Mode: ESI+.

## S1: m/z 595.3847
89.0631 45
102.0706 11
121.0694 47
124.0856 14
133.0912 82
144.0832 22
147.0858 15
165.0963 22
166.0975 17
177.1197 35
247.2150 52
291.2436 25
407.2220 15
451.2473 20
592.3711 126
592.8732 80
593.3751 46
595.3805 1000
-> Tentative composition C31H56NaO9+. A better scan would help confirm this. RT 7.0 min.

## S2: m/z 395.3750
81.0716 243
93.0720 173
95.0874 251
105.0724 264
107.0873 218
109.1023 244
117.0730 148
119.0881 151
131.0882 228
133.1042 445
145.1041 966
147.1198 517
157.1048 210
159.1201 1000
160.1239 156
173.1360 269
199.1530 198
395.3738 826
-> Fragments with one fitting formula: 109.1023 C8H13+, 107.0873 C8H11+. RT 7.8 min.

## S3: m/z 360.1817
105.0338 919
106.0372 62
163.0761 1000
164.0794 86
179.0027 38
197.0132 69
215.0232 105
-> [M+NH4]+ of C20H22O5; best candidate, uncertain: Di(propylene glycol) dibenzoate, CC(COCC(C)OC(=O)c1ccccc1)OC(=O)c1ccccc1. Class: Benzene and substituted derivatives. RT 6.8 min.
Annotated peaks: m/z 163.0761 C10H11O2+; m/z 105.0338 C7H5O+
Possible structures for C20H22O5 [M+NH4]+ (probability): Di(propylene glycol) dibenzoate, CC(COCC(C)OC(=O)c1ccccc1)OC(=O)c1ccccc1, p=0.62; 2-(2-benzoyloxypropoxy)propyl benzoate, CC(COC(=O)c1ccccc1)OCC(C)OC(=O)c1ccccc1, p=0.14; 2-(1-benzoyloxypropan-2-yloxy)propyl benzoate, CC(COC(=O)c1ccccc1)OC(C)COC(=O)c1ccccc1, p=0.06; 3-(3-benzoyloxypropoxy)propyl benzoate, O=C(OCCCOCCCOC(=O)c1ccccc1)c1ccccc1, p=0.04; other, p=0.14

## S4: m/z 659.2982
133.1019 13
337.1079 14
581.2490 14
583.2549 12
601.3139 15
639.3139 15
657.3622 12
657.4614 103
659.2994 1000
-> Mass differences fit C6H6 to 581.2490. Fragments with one fitting formula: 133.1019 C10H13+. RT 8.3 min.

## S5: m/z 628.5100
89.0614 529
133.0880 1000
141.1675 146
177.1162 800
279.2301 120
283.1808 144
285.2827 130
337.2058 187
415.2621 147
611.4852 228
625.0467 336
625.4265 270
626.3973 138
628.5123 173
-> Mass differences fit NH3 to 611.4852. Fragments with one fitting formula: 89.0614 C4H9O2+. RT 8.1 min.

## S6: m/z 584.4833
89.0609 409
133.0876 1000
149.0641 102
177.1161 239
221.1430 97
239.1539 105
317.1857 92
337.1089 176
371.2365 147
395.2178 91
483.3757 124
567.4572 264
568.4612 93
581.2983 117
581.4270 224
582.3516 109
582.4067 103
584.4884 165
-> Mass differences fit NH3 to 567.4572. Fragments with one fitting formula: 89.0609 C4H9O2+. RT 8.1 min.

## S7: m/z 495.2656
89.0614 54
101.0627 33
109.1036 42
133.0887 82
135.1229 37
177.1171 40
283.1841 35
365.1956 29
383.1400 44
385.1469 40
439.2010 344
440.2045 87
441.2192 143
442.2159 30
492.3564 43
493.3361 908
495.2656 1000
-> Tentative composition C30H40O4P+. A better scan would help confirm this. RT 8.1 min.

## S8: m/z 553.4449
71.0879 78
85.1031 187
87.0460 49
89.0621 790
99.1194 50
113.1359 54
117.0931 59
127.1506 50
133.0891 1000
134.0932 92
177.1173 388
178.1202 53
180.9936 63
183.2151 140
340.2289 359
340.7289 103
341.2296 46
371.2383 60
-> Tentative composition C28H61N2O8+. This ion alone may not settle the call. Some main peaks are unassigned, so the spectrum may be mixed. RT 7.5 min.

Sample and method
Organism: Homo sapiens
Mass spectrometer: maXis
Preparation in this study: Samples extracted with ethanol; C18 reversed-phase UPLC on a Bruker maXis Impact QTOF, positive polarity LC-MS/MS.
Clinical group: healthy late preterm infant
Method: C18 RP-UPLC maXis Impact positive mode
Material: oral cavity swab
Repository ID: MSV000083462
